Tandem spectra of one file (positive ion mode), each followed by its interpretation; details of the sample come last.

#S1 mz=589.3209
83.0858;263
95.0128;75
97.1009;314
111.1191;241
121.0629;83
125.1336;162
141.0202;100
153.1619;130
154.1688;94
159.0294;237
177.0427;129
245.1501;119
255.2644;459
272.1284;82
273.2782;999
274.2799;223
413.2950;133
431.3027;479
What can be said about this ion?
Low-mass fragments fit 97.1009 C7H13+, 95.0128 C5H3O2+, 83.0858 C6H11+. No formula scored well. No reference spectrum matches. Retention 6.0 min.

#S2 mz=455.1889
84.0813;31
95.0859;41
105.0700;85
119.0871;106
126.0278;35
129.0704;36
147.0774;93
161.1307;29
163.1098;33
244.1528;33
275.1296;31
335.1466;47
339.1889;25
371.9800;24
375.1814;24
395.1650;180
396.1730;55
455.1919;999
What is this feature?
Low-mass fragments fit 129.0704 C10H9+, 105.0700 C8H9+, 95.0859 C7H11+, 84.0813 C5H10N+. Commonly read as 84.0813 (lysine or pipecolate immonium), though other structures fit. No formula scored well. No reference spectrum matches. Retention 6.0 min.

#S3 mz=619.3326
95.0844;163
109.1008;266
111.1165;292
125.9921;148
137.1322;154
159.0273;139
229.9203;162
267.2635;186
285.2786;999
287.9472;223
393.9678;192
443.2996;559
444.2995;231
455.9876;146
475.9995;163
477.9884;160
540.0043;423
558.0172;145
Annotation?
Neutral losses: C6H8O6 to 443.2996. Fragments: 443.2996 C24H43O7+, 285.2786 C18H37O2+, 111.1165 C8H15+, 109.1008 C8H13+. Best ion formula, uncertain: C30H51O13+. Retention 6.1 min.

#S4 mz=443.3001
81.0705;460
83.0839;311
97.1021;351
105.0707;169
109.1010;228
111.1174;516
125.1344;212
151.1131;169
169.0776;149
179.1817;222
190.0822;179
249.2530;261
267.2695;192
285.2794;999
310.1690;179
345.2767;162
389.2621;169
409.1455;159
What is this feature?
Ion C24H43O7+, likely [M+H]+ of C24H42O7; structure open. Retention 6.1 min.

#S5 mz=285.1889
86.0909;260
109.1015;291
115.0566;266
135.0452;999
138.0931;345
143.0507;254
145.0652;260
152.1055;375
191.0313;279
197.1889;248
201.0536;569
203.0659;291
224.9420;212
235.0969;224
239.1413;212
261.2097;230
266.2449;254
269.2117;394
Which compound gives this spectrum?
Best ion formula, uncertain: C16H29O2S+. A better scan would help confirm this. Much of the strong signal is not assigned to this ion. Retention 6.3 min.

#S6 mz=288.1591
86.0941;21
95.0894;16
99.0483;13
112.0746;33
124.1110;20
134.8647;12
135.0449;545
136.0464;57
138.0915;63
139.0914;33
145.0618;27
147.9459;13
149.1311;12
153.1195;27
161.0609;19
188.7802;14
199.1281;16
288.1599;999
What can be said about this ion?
Tentatively Piperanine, O=C(C=CCCc1ccc2c(c1)OCO2)N1CCCCC1 (C17H21NO3, [M+H]+). A better scan would help confirm this. (p = 0.52). Retention 6.3 min.
Possible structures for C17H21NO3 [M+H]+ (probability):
- Piperanine, O=C(C=CCCc1ccc2c(c1)OCO2)N1CCCCC1, p=0.52
- other, p=0.48

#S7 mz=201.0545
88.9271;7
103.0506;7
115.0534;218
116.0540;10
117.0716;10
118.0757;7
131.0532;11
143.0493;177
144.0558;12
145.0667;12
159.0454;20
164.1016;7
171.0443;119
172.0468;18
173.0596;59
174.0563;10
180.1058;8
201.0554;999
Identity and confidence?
Neutral losses: CO to 173.0596, CH2O to 171.0443, C3H2O3 to 115.0534. Ion C12H9O3+, likely [M+H]+ of C12H8O3; structure open. A better scan would help confirm this. (p = 0.81). Retention 6.5 min.
Possible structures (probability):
- benzo[g][1,3]benzodioxole-7-carbaldehyde, O=Cc1ccc2c3c(ccc2c1)OCO3 as [M+H]+, p=0.07
- 8H-pyrano[3,2-g]chromen-2-one, O=c1ccc2cc3c(cc2o1)OCC=C3 as [M+H]+, p=0.06
- benzo[g][1,3]benzodioxole-8-carbaldehyde, O=Cc1ccc2ccc3c(c2c1)OCO3 as [M+H]+, p=0.05
- Piperic Acid, O=C(O)C=CC=Cc1ccc2c(c1)OCO2 as [M+H-H2O]+, p=0.04
- other, p=0.78

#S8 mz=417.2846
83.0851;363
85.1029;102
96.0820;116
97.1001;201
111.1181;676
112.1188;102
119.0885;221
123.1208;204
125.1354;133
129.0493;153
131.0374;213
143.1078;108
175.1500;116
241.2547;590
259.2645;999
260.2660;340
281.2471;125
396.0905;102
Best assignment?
Best ion formula, uncertain: C22H41O7+. Retention 6.6 min.

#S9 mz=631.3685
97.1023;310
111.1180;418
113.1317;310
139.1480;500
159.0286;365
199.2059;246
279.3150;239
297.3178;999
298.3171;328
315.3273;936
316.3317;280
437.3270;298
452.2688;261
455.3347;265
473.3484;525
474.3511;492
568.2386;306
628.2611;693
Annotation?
Low-mass fragments fit 139.1480 C10H19+. No formula scored well. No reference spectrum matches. Retention 6.7 min.

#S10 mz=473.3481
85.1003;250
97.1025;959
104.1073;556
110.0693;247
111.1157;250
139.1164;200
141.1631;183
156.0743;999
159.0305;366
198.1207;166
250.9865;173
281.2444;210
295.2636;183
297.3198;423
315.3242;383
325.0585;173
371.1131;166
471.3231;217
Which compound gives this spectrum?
Low-mass fragments fit 104.1073 C5H14NO+. Commonly read as 104.1073 (choline), though other structures fit. No formula scored well. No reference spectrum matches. Retention 6.7 min.

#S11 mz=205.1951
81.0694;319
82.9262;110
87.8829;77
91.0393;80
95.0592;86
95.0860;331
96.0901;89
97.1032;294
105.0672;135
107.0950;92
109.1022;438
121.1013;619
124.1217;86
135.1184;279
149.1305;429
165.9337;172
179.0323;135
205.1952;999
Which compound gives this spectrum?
Fragment formulas: 121.1013 C9H13+, 109.1022 C8H13+, 95.0860 C7H11+. Composition C15H25+; not identified further. Retention 6.7 min.

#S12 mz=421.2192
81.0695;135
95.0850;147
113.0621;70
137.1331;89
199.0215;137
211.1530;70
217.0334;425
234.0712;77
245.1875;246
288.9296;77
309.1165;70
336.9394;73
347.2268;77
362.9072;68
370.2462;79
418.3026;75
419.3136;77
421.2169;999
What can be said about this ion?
Neutral losses: C6H8O6 to 245.1875. Low-mass fragments fit 137.1331 C10H17+, 95.0850 C7H11+, 81.0695 C6H9+. No formula scored well. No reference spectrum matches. Retention 6.8 min.

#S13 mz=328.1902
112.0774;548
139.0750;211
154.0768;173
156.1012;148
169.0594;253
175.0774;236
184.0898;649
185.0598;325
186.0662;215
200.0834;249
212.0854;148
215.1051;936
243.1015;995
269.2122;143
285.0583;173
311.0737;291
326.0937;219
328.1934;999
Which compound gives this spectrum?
No formula scored well. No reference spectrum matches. Retention 6.8 min.

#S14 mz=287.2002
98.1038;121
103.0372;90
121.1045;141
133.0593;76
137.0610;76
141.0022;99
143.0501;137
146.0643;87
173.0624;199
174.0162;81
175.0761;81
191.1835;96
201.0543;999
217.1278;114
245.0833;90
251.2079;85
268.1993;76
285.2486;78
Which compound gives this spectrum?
No formula scored well. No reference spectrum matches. Retention 7.0 min.

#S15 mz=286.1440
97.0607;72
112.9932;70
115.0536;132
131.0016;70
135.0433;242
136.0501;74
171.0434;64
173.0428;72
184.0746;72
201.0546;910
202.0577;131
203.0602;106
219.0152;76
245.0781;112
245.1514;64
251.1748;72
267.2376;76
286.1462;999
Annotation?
Low-mass fragments fit 136.0501 C6H6N3O+. No formula scored well. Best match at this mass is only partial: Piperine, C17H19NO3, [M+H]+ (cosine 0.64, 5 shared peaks). Retention 7.0 min.

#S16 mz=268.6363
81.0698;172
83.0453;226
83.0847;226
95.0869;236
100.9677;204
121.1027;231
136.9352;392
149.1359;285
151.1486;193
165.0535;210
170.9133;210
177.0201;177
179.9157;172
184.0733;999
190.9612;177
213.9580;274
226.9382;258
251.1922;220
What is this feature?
No formula scored well. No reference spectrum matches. Retention 8.0 min.

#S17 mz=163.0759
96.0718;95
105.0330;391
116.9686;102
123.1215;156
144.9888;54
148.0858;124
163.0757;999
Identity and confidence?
Composition C10H11O2+; not identified further. A better scan would help confirm this. Retention 8.3 min.

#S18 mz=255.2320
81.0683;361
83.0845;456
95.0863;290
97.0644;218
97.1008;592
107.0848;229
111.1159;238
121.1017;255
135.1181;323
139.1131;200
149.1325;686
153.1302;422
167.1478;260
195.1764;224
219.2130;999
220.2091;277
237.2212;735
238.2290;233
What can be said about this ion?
Neutral losses: H2O to 237.2212. Composition C16H31O2+; not identified further. A better scan would help confirm this. Retention 8.3 min.

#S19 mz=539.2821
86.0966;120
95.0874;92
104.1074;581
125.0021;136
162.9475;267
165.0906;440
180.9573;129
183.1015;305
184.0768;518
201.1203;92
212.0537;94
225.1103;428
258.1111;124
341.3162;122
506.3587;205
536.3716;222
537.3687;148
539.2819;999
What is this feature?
Low-mass fragments fit 104.1074 C5H14NO+, 86.0966 C5H12N+. Commonly read as 104.1074 (choline), 86.0966 (leucine or isoleucine immonium), though other structures fit. No formula scored well. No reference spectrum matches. Retention 8.7 min.

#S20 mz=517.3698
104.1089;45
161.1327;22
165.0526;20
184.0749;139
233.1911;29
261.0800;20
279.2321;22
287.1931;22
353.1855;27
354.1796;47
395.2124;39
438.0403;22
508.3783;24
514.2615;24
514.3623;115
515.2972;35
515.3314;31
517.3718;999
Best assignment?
Low-mass fragments fit 161.1327 C12H17+. No formula scored well. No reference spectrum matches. Retention 9.0 min.

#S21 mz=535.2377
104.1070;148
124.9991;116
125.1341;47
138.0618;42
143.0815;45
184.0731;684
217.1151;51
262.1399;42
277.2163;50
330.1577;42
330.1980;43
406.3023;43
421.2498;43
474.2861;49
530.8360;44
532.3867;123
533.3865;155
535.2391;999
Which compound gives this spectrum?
Low-mass fragments fit 143.0815 C6H11N2O2+, 104.1070 C5H14NO+. Commonly read as 104.1070 (choline), though other structures fit. No formula scored well. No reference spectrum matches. Retention 9.1 min.

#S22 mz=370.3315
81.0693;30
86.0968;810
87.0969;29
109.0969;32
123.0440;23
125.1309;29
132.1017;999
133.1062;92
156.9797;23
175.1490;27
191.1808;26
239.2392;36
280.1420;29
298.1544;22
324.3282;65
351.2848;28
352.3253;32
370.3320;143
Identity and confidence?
Composition C22H44NO3+; not identified further. A better scan would help confirm this. (p = 0.97). Retention 10.5 min.

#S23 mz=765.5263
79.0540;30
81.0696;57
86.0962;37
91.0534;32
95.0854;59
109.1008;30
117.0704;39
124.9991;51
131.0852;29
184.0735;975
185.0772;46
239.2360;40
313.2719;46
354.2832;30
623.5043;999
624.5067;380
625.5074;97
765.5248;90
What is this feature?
Composition C43H75NO8P+; not identified further. What was isolated is the M+1 isotope of that ion. (p = 0.96). Retention 12.9 min.

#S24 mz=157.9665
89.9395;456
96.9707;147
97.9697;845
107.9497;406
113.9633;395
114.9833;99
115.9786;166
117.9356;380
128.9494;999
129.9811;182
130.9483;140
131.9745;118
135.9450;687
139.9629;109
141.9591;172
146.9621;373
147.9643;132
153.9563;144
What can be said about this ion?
Reads as inorganic or metal-containing ion. (p = 0.65). Retention 15.0 min.

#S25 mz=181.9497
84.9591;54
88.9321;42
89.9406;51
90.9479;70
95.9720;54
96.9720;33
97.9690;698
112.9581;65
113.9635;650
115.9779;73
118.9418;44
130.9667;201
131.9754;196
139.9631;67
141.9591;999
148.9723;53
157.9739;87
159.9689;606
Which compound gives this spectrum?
Reads as inorganic or metal-containing ion. (p = 0.80). Retention 15.0 min.

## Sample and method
Organism or sample type: Homo sapiens
Instrument: maXis 4G
Preparation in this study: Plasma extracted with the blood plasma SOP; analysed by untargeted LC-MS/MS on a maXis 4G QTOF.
Clinical group: healthy
Material: blood plasma
Study: Nobel twin study blood plasma
Accession: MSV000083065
